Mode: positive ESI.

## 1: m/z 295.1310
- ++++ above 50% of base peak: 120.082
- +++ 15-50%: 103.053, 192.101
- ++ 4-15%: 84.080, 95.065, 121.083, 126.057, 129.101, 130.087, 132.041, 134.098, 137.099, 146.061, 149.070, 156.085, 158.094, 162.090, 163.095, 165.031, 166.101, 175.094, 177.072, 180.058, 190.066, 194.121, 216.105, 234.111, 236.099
Small ions: 120.082 C8H10N+. Possible markers: 120.082 (phenylalanine immonium). tR 0.8 min.

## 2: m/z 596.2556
- ++++ above 50% of base peak: 337.252 [C24H33O+], 462.266
- +++ 15-50%: 126.023 [C2H8NO3S+], 208.065 [C7H14NO4S+], 227.144 [C16H19O+], 319.241, 338.256, 463.270
- ++ 4-15%: 159.118 [C12H15+], 185.134 [C14H17+], 199.148 [C15H19+], 209.133 [C16H17+], 211.149 [C16H19+], 213.164 [C16H21+], 215.143 [C15H19O+], 225.165 [C17H21+], 227.179 [C17H23+], 229.158, 241.155, 241.197 [C18H25+], 248.097 [C10H18NO4S+], 320.244, 335.236, 353.249 [C24H33O2+], 460.246, 464.265 [C25H38NO7+], 478.259, 480.274
[M+H]+ of C26H45NO10S2; a weak lead is 3-Sulfocholyltaurine, CC(CCC(=O)NCCS(=O)(=O)O)C1CCC2C3C(O)CC4CC(OS(=O)(=O)O)CCC4(C)C3CC(O)C12C or something close to it. Class: Steroids and steroid derivatives. tR 2.1 min.
Chance of each structure for C26H45NO10S2 [M+H]+: 3-Sulfocholyltaurine, CC(CCC(=O)NCCS(=O)(=O)O)C1CCC2C3C(O)CC4CC(OS(=O)(=O)O)CCC4(C)C3CC(O)C12C: 40%; CC(CCC(=O)NCCS(=O)(=O)O)C1CCC2C3C(OS(=O)(=O)O)CC4CC(O)CCC4(C)C3CC(O)C12C: 13%; CC(CCC(=O)NCCS(=O)(=O)O)C1CCC2C3C(OS(=O)(=O)O)C(O)C4CC(O)CCC4(C)C3CCC12C: 6%; other: 41%

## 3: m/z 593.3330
- ++++ above 50% of base peak: 343.166 [C19H23N2O4+], 344.174 [C19H24N2O4+•]
- +++ 15-50%: 345.177, 468.249 [C26H34N3O5+], 593.332 [C33H45N4O6+ precursor]
- ++ 4-15%: 469.255, 470.261
- + below 4%: 271.145, 285.159, 346.180, 466.232, 467.239, 471.264, 591.316
Ion C33H45N4O6+, likely [M+H]+ of C33H44N4O6; structure open. Class: Tetrapyrroles and derivatives. tR 2.2 min.
Chance of each structure for C33H44N4O6 [M+H]+: CCC1=C(C)C(=O)NC1CC1=NC(=Cc2[nH]c(CC3NC(=O)C(CC)C3C)c(C)c2CCC(=O)O)C(CCC(=O)O)=C1C (in silico): 12%; CCC=C(C)C(Cc1[nH]c(C=C2N=C(CC3NC(=O)C(C)=C3CC)C(C)=C2CCC(=O)O)c(CCC(=O)O)c1C)NC=O: 4%; other: 84%

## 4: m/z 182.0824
- ++++ above 50% of base peak: 91.054 [C7H7+ (loss of C2H5NO3)], 119.049 [C8H7O+ (loss of CH5NO2)]
- +++ 15-50%: 95.051 [C6H7O+ (loss of C3H5NO2)], 107.050 [C7H7O+ (loss of C2H5NO2)], 109.080, 123.044 [C7H7O2+ (loss of C2H5NO)], 136.076 [C8H10NO+ (loss of CH2O2)]
- ++ 4-15%: 84.077, 86.092, 94.033, 94.063, 96.037, 96.054, 108.051, 117.055 [C5H9O3+ (loss of C4H3N)], 118.067, 119.022, 120.053, 127.052, 131.071, 137.081, 138.057 [C7H8NO2+ (loss of C2H4O)], 138.081, 138.100, 147.048, 148.038, 166.051 [C8H8NO3+ (loss of CH4)], 182.081 [C9H12NO3+ precursor]
[M+H]+ of C9H11NO3; best candidate, uncertain: Tyrosine, NC(Cc1ccc(O)cc1)C(=O)O. Class: Carboxylic acids and derivatives. tR 0.4 min.
Chance of each structure for C9H11NO3 [M+H]+: Tyrosine, NC(Cc1ccc(O)cc1)C(=O)O: 58%; other: 42%

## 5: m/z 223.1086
- ++++ above 50% of base peak: 120.081 [C8H10N+]
- +++ 15-50%: 91.052, 103.056
- ++ 4-15%: 85.057, 105.063, 110.072, 114.062, 119.069, 121.066 [C8H9O+], 122.092, 127.028, 130.068, 131.066, 132.030, 132.079, 133.062 [C4H9N2O3+ (loss of C7H6)], 134.075, 136.076 [C8H10NO+ (loss of C3H5NO2)], 141.078, 143.074 [C10H9N+•], 147.063, 150.071, 165.056 [C9H9O3+ (loss of C2H6N2)], 168.110, 174.054, 175.088 [C10H11N2O+ (loss of CH4O2)], 180.117, 221.065
Ion C11H15N2O3+, likely [M+H]+ of C11H14N2O3; structure open. A better scan would help confirm this. tR 0.9 min.

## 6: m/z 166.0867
- ++++ above 50% of base peak: 103.054 [C8H7+ (loss of CH5NO2)], 120.081 [C8H10N+ phenylalanine immonium]
- ++ 4-15%: 77.037, 84.080, 91.053, 93.071 [C7H9+ (loss of C2H3NO2)], 104.059, 118.065 [C8H8N+ (loss of CH4O2)], 121.083
- + below 4%: 82.035, 86.927, 95.052, 102.049, 103.021, 108.050, 109.077, 112.020, 119.075, 119.963, 120.034, 122.065, 125.081, 132.082, 135.092, 138.044, 146.053, 146.075, 147.013
Likely Phenylalanine, NC(Cc1ccccc1)C(=O)O (C9H11NO2, [M+H]+). Class: Carboxylic acids and derivatives. A better scan would help confirm this. tR 0.6 min.
Chance of each structure for C9H11NO2 [M+H]+: Phenylalanine, NC(Cc1ccccc1)C(=O)O: 89%; other: 11%

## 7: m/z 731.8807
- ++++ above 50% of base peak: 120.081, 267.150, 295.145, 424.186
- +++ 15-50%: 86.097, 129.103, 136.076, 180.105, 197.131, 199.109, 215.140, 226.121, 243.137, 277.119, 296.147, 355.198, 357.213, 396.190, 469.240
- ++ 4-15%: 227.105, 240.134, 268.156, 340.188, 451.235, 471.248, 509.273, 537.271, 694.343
Small ions: 120.081 C8H10N+, 86.097 C5H12N+. Possible markers: 120.081 (phenylalanine immonium), 86.097 (leucine or isoleucine immonium). tR 2.1 min.

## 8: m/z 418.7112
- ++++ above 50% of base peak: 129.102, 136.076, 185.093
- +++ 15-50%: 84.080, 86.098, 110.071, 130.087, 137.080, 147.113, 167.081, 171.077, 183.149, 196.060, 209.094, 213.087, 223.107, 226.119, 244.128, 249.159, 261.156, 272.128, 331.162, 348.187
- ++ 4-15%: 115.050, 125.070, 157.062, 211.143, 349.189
Small ions: 171.077 C7H11N2O3+, 147.113 C6H15N2O2+, 115.050 C4H7N2O2+, 110.071 C5H8N3+, 86.098 C5H12N+, 84.080 C5H10N+. Possible markers: 110.071 (histidine immonium), 86.098 (leucine or isoleucine immonium), 84.080 (lysine or pipecolate immonium). tR 1.7 min.

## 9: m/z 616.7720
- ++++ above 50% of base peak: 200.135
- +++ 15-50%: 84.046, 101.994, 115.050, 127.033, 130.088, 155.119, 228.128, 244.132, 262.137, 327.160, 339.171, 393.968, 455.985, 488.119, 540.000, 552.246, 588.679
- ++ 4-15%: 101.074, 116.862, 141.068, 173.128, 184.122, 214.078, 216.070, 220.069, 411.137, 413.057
Small ions: 155.119 C8H15N2O+, 115.050 C4H7N2O2+. tR 1.0 min.

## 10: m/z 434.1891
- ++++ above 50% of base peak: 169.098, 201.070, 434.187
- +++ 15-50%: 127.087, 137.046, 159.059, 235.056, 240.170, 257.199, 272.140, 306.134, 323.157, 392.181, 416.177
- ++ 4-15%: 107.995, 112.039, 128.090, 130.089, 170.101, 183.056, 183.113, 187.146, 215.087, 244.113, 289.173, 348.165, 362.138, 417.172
Losses from the precursor: C2H2O to 392.181, C6H10O5 to 272.140. Small ions: 112.039 C5H6NO2+. tR 0.5 min.

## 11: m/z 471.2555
- ++++ above 50% of base peak: 195.076 [C9H11N2O3+], 197.129 [C10H17N2O2+], 242.150, 243.135, 306.108
- +++ 15-50%: 86.097 [C5H12N+], 110.071 [C5H8N3+], 115.088 [C5H11N2O+], 125.073, 136.075, 167.080, 184.108 [C8H14N3O2+], 198.122 [C7H14N6O+•], 208.108, 218.093 [C11H12N3O2+], 226.118, 236.104 [C11H14N3O3+], 244.133 [C15H18NO2+], 260.160, 264.100 [C12H14N3O4+], 281.126 [C12H17N4O4+], 305.122 [C9H17N6O6+], 323.139, 340.163 [C14H22N5O5+], 357.213, 367.197, 420.177, 437.201
Ion C20H35N6O7+, likely [M+H]+ of C20H34N6O7; structure open. tR 1.8 min.
Chance of each structure for C20H34N6O7 [M+H]+: CC(C)CC(NC(=O)C(CCC(N)=O)NC(=O)C1CCCN1C(=O)C(N)CC(N)=O)C(=O)O (in silico): 12%; CCC(C)C(NC(=O)C(CCC(N)=O)NC(=O)C1CCCN1C(=O)C(N)CC(N)=O)C(=O)O (in silico): 7%; other: 81%

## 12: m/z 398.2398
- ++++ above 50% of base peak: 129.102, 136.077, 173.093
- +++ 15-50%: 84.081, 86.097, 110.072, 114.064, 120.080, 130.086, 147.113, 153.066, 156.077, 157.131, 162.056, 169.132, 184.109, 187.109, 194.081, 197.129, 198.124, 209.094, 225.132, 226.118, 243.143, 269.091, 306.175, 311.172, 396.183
Small ions: 156.077 C6H10N3O2+, 147.113 C6H15N2O2+, 136.077 C8H10NO+, 110.072 C5H8N3+, 86.097 C5H12N+, 84.081 C5H10N+. Possible markers: 136.077 (tyrosine immonium), 110.072 (histidine immonium), 86.097 (leucine or isoleucine immonium). tR 1.7 min.

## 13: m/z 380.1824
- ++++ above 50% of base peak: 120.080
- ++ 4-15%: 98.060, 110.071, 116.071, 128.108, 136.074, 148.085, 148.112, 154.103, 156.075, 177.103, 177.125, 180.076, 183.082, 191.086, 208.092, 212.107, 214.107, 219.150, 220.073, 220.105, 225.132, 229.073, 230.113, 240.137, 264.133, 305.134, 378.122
Losses from the precursor: C8H13NO5 to 177.103. Small ions: 116.071 C5H10NO2+. tR 1.6 min.

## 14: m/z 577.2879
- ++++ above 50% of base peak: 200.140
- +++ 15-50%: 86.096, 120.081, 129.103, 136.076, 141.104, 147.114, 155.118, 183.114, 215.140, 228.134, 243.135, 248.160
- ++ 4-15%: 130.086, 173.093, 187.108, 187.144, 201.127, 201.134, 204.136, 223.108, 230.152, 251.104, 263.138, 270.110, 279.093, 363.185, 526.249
Small ions: 173.093 C7H13N2O3+, 120.081 C8H10N+, 86.096 C5H12N+. Possible markers: 120.081 (phenylalanine immonium), 86.096 (leucine or isoleucine immonium). tR 1.9 min.

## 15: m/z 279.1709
- ++++ above 50% of base peak: 120.081 [C8H10N+]
- +++ 15-50%: 103.055 [C8H7+], 121.084
- ++ 4-15%: 86.096 [C5H12N+], 107.049 [C7H7O+], 147.048, 166.088 [C9H12NO2+], 176.105
- + below 4%: 77.030, 84.037, 84.084, 92.051, 93.069, 104.054, 105.069, 109.057, 110.071, 129.075, 132.078, 136.095, 152.065, 183.061, 188.146, 206.092, 215.086, 220.079, 233.078, 237.100
Ion C15H23N2O3+, likely [M+H]+ of C15H22N2O3; structure open. A better scan would help confirm this. tR 2.0 min.

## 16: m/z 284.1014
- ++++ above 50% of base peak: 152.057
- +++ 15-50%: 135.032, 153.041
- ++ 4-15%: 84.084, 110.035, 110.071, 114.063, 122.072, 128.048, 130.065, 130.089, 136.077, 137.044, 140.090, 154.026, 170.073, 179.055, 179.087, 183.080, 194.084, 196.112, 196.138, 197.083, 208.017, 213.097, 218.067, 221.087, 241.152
Small ions: 136.077 C8H10NO+, 110.071 C5H8N3+. tR 0.5 min.

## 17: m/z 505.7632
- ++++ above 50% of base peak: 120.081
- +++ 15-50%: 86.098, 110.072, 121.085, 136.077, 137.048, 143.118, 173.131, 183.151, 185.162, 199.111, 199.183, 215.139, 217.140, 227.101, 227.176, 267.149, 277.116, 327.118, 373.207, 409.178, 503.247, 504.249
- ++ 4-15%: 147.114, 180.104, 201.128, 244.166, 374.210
Small ions: 136.077 C8H10NO+, 120.081 C8H10N+. Possible markers: 136.077 (tyrosine immonium), 120.081 (phenylalanine immonium). tR 2.0 min.

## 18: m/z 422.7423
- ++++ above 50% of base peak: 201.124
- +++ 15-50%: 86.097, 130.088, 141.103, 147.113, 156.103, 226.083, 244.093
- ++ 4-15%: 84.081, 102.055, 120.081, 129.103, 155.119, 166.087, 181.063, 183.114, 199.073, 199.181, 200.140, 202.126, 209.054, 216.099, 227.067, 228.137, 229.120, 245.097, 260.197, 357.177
Small ions: 147.113 C6H15N2O2+, 120.081 C8H10N+, 102.055 C4H8NO2+, 86.097 C5H12N+, 84.081 C5H10N+. Possible markers: 86.097 (leucine or isoleucine immonium). tR 2.0 min.

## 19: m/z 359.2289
- ++++ above 50% of base peak: 130.051 [C5H8NO3+], 147.077 [C5H11N2O3+]
- +++ 15-50%: 86.097 [C5H12N+], 129.102 [C6H13N2O+], 155.082 [C7H11N2O2+], 183.077 [C8H11N2O3+], 185.165 [C10H21N2O+], 187.147
- ++ 4-15%: 101.070, 102.056 [C4H8NO2+], 110.067, 115.067, 126.055 [C6H8NO2+], 130.087 [C6H12NO2+], 133.064, 140.070 [C5H8N4O+•], 147.114 [C6H15N2O2+], 148.119, 159.080 [C11H11O+], 171.080 [C10H9N3+•], 171.148, 233.092, 234.084, 243.130, 245.105, 252.133, 260.157, 299.064
Ion C16H31N4O5+, likely [M+H]+ of C16H30N4O5; structure open. Class: Polypeptides. A better scan would help confirm this. tR 0.7 min.
Chance of each structure for C16H30N4O5 [M+H]+: Val-Leu-Gln, CC(C)CC(NC(=O)C(N)C(C)C)C(=O)NC(CCC(N)=O)C(=O)O: 27%; Val-Ile-Gln, CCC(C)C(NC(=O)C(N)C(C)C)C(=O)NC(CCC(N)=O)C(=O)O: 10%; other: 63%

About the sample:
Organism or sample type: Mus musculus
Acquired on: impact
Genotype: ApoE knockout
Material: feces
Data set: ApoE-Knockout Mice Hypoxia Antibiotics
Keywords: Fecal, Mouse, Hypoxia
